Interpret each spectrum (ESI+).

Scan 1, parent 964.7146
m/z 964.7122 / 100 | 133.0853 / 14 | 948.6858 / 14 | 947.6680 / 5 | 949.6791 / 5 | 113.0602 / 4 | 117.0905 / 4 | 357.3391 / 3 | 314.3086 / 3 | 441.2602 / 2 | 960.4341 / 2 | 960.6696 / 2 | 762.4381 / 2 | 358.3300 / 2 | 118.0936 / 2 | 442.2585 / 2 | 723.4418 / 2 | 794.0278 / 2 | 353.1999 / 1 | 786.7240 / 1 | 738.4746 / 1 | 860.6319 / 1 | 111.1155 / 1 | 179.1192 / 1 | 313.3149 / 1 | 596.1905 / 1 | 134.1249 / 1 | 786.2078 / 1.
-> Small ions: 113.0602 C6H9O2+, 111.1155 C8H15+. No formula scored well. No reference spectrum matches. RT = 32.4 min

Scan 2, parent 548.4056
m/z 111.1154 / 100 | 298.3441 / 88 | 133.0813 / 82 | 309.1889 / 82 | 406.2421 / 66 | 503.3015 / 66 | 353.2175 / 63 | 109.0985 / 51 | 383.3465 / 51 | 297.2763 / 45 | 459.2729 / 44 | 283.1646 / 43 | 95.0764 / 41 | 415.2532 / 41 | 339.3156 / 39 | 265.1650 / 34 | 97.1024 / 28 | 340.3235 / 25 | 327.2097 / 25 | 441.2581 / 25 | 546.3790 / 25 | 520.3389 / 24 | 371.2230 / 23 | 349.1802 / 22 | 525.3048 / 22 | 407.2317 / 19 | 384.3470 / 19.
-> Tentative composition C29H59NO6P+. Some main peaks are unassigned, so the spectrum may be mixed. RT = 32.4 min

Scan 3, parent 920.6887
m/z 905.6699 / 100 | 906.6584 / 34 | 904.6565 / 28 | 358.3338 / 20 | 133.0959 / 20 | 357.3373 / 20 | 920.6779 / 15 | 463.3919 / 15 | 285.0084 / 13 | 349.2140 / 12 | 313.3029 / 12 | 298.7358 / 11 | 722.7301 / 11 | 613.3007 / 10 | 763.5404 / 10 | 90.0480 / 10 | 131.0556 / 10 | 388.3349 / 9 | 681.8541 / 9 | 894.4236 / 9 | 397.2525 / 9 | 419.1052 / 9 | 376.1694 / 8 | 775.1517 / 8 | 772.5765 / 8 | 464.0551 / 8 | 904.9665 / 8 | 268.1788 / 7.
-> Small ions: 133.0959 C5H13N2O2+. No formula scored well. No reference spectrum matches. RT = 32.5 min

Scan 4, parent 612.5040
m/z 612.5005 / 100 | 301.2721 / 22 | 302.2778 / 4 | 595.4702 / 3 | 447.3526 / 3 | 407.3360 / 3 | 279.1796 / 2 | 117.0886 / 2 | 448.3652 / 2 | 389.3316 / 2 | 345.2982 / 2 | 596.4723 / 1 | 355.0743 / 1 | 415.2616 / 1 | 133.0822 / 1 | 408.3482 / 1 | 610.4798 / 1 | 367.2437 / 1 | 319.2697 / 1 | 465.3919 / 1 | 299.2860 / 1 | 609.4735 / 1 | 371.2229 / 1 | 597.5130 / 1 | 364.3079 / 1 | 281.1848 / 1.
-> Tentative composition C32H70NO9+. Estimated probability 0.69. RT = 32.5 min.
Assigned peaks: 279.1796 = C13H27O6+; 301.2721 = C18H37O3+; 407.3360 = C22H47O6+; 612.5005 = C32H70NO9+ precursor

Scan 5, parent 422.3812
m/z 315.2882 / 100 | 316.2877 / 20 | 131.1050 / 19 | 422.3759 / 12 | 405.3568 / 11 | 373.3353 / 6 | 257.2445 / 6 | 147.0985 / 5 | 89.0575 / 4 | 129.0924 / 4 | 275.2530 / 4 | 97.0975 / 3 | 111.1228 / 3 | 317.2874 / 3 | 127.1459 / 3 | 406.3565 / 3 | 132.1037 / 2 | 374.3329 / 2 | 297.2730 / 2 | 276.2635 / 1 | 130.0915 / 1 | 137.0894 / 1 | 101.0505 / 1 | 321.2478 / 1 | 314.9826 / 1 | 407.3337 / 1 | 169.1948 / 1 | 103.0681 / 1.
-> Likely formula C23H48O5 ([M+NH4]+, ion C23H52NO5+). Some main peaks are unassigned, so the spectrum may be mixed. RT = 32.5 min

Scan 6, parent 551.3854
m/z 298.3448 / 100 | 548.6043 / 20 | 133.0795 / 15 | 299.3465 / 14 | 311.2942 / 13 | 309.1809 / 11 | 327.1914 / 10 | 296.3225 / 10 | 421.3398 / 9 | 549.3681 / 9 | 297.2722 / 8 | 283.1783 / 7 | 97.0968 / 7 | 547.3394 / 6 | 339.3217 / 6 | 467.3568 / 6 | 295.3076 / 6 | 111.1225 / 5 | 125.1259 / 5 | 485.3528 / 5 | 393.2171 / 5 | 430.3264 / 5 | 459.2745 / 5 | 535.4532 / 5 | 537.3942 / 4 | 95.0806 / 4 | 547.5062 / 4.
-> Candidate ion formulas, none certain: C34H51N2O4+ 0.10. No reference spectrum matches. RT = 32.5 min

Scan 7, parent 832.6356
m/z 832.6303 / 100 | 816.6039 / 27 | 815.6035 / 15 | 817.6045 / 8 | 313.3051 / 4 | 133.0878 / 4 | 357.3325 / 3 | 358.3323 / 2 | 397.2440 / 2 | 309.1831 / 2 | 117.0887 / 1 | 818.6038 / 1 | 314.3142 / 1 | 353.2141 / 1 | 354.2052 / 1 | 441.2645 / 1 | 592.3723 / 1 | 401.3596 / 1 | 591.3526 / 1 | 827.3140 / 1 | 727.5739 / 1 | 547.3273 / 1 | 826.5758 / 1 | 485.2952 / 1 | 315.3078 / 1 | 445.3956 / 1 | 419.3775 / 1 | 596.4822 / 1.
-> Tentative composition C42H90NO14+. Estimated probability 0.80. RT = 32.6 min.
Assigned peaks: 309.1831 = C21H25O2+; 353.2141 = C16H33O8+; 354.2052 = C22H28NO3+; 357.3325 = C22H45O3+; 358.3323 = C21H44NO3+; 815.6035 = C42H87O14+ (NH3 lost); 816.6039 = C41H86NO14+ (CH4 lost); 832.6303 = C42H90NO14+ precursor

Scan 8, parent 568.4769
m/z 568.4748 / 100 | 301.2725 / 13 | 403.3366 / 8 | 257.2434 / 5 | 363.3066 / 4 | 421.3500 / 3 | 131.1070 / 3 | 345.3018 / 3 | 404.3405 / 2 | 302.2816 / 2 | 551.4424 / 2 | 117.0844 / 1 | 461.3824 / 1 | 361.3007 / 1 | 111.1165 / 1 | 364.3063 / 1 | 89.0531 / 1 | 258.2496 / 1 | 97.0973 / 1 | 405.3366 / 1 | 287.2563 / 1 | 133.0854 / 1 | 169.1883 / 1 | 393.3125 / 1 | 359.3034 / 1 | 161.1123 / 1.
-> Likely formula C30H62O8 ([M+NH4]+, ion C30H66NO8+). Likely class: Organooxygen compounds. Estimated probability 0.84. RT = 32.7 min.
Assigned peaks: 111.1165 = C8H15+; 131.1070 = C7H15O2+; 287.2563 = C17H35O3+; 301.2725 = C18H37O3+; 302.2816 = C21H36N+; 363.3066 = C20H43O5+; 364.3063 = C19H42NO5+; 421.3500 = C23H49O6+; 568.4748 = C30H66NO8+ precursor

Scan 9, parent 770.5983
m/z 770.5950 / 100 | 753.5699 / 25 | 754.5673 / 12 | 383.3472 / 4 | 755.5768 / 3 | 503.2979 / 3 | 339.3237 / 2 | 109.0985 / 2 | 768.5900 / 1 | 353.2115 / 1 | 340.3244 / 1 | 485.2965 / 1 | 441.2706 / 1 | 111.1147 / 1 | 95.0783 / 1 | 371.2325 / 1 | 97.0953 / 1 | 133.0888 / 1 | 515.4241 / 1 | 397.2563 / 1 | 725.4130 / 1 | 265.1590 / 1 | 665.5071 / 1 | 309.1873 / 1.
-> Tentative composition C40H84NO12+. Estimated probability 0.73. RT = 32.8 min.
Assigned peaks: 339.3237 = C22H43O2+; 383.3472 = C24H47O3+; 753.5699 = C40H81O12+ (NH3 lost); 754.5673 = C39H80NO12+ (CH4 lost); 770.5950 = C40H84NO12+ precursor

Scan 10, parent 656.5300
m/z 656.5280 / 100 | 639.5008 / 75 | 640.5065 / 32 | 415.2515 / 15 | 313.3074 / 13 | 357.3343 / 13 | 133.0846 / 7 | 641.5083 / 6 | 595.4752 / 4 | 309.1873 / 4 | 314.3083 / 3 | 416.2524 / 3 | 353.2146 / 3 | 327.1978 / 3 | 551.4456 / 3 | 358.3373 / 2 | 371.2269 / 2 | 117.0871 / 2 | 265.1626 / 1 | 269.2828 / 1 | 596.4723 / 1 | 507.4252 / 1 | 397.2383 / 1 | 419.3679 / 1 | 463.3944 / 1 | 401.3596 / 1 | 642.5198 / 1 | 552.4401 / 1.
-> [M+NH4]+ of C34H70O10; a weak lead is CCCCCCCCCCCCCCCCOCCOCCOCCOCCOCCOCCOCCOCCOCCO or something close to it. Estimated probability 0.52. RT = 32.9 min.
Candidates for C34H70O10 [M+NH4]+, with the chance of each: CCCCCCCCCCCCCCCCOCCOCCOCCOCCOCCOCCOCCOCCOCCO: 52%; not listed: 48%
Assigned peaks: 309.1873 = C14H29O7+; 313.3074 = C20H41O2+; 357.3343 = C22H45O3+; 415.2515 = C18H39O10+; 595.4752 = C32H67O9+ (C2H7NO lost); 639.5008 = C34H71O10+ (NH3 lost); 656.5280 = C34H74NO10+ precursor

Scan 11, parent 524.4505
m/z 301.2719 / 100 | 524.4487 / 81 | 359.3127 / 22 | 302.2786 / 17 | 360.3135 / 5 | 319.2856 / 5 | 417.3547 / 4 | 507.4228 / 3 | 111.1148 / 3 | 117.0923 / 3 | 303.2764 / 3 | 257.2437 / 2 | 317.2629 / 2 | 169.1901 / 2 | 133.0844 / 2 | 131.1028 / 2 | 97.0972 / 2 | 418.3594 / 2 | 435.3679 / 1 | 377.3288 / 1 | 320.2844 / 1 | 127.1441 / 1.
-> Tentative composition C28H62NO7+. Some main peaks are unassigned, so the spectrum may be mixed. RT = 33.0 min

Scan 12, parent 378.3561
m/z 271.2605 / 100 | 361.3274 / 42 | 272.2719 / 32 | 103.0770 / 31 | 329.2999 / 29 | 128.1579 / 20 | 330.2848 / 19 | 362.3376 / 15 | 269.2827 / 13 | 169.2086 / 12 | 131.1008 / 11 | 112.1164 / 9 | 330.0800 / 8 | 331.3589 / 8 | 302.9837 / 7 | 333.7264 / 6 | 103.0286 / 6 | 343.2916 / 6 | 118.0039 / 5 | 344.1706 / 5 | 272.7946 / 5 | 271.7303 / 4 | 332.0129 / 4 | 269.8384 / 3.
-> Tentative composition C21H48NO4+. This scan alone may not settle the call. Some main peaks are unassigned, so the spectrum may be mixed. RT = 33.0 min

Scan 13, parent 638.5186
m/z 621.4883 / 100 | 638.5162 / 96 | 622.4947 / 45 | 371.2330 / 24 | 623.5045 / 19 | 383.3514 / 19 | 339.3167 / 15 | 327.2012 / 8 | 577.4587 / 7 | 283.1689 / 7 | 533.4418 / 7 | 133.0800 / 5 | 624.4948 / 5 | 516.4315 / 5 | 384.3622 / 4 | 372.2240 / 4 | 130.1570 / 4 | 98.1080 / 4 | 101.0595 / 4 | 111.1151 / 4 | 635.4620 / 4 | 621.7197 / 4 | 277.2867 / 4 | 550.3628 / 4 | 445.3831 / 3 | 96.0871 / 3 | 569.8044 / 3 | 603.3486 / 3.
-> Likely formula C34H68O9 ([M+NH4]+, ion C34H72NO9+). Estimated probability 0.82. RT = 33.0 min.
Candidates for C34H68O9 [M+NH4]+, with the chance of each: CCCCCCCCC=CCCCCCCCCOCCOCCOCCOCCOCCOCCOCCOCCO: 40%; not listed: 60%
Assigned peaks: 283.1689 = C19H23O2+; 327.2012 = C14H31O8+; 621.4883 = C34H69O9+ (NH3 lost); 638.5162 = C34H72NO9+ precursor

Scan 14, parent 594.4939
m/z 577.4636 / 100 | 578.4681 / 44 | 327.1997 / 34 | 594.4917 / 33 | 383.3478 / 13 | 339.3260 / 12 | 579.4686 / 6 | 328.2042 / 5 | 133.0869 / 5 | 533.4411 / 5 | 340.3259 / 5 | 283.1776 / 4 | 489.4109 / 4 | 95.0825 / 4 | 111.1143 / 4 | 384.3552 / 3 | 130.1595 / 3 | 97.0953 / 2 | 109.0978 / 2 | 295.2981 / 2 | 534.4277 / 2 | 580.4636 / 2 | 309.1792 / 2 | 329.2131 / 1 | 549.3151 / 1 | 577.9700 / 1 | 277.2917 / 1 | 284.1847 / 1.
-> [M+NH4]+ of C32H64O8; a weak lead is CCCCCCCCC=CCCCCCCCCOCCOCCOCCOCCOCCOCCOCCO or something close to it. Estimated probability 0.56. RT = 33.1 min.
Candidates for C32H64O8 [M+NH4]+, with the chance of each: CCCCCCCCC=CCCCCCCCCOCCOCCOCCOCCOCCOCCOCCO: 56%; not listed: 44%
Assigned peaks: 327.1997 = C14H31O8+; 533.4411 = C30H61O7+ (C2H7NO lost); 577.4636 = C32H65O8+ (NH3 lost); 594.4917 = C32H68NO8+ precursor

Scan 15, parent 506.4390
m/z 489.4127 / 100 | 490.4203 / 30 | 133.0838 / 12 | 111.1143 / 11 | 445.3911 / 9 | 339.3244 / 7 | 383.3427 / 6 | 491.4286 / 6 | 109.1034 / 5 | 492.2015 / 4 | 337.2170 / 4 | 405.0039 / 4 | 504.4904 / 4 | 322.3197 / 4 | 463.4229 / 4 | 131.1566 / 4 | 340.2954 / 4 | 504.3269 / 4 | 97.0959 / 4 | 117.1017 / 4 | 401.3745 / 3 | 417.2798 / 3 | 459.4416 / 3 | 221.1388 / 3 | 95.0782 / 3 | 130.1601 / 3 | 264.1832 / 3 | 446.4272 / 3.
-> Neutral losses: NH3 to 489.4127. Candidate ion formulas, none certain: C28H60NO6+ 0.15. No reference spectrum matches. RT = 33.2 min

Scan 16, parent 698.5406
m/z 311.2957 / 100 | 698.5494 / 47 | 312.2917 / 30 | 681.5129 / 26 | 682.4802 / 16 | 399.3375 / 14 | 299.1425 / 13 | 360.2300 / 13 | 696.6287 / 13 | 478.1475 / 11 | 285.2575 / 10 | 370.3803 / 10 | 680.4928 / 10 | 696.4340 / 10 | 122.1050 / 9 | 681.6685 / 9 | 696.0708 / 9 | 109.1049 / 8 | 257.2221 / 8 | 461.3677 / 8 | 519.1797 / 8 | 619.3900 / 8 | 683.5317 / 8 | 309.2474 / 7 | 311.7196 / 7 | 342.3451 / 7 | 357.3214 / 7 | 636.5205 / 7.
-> Tentative composition C36H76NO11+. RT = 33.3 min

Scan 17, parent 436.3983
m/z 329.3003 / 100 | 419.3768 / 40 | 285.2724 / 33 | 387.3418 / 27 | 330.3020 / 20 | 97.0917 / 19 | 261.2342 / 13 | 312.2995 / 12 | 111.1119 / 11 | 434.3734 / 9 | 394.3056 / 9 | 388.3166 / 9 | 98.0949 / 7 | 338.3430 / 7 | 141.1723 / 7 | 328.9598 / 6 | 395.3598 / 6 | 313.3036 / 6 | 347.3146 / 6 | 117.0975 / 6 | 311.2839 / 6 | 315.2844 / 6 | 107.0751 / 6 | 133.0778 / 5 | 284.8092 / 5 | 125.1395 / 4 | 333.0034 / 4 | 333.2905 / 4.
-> Tentative composition C24H54NO5+. This scan alone may not settle the call. Some main peaks are unassigned, so the spectrum may be mixed. RT = 33.6 min

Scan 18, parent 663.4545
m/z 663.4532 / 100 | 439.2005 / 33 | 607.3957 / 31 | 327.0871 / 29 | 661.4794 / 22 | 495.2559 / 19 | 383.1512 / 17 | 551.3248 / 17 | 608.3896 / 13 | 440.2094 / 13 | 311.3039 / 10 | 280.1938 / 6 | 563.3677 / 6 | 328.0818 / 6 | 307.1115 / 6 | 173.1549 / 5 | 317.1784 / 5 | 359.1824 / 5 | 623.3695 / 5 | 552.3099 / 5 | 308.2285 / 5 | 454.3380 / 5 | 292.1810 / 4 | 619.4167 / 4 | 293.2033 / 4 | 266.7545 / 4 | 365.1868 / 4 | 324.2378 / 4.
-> Ion formula C42H64O4P+; adduct and structure open. This scan alone may not settle the call. RT = 33.8 min

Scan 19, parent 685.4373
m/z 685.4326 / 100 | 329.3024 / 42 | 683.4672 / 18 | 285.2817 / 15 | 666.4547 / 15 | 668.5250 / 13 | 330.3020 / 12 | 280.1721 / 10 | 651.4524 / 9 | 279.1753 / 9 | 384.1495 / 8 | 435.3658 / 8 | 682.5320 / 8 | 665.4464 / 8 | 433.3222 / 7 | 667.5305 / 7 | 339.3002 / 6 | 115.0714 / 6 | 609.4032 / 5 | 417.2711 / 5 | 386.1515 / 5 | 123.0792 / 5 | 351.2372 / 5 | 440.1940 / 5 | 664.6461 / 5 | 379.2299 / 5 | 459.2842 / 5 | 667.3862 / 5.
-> Ion formula C42H63NaO4P+; adduct and structure open. This ion alone may not settle the call. RT = 33.9 min

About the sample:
Organism: Bacteria (unidentified marine isolate)
MS platform: micrOTOF-Q II
Study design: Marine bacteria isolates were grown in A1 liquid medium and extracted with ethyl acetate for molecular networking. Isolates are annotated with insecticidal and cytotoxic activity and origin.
Preparation in this study: Cultures in A1 liquid medium extracted with ethyl acetate; reverse phase C18 LC-MS on micrOTOF-Q II, electrospray positive mode.
Insecticidal activity class: C
Medium: A1 liquid medium
Method: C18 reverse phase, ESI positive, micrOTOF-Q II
Extract: ethyl acetate
Material: bacterial culture extract
Project: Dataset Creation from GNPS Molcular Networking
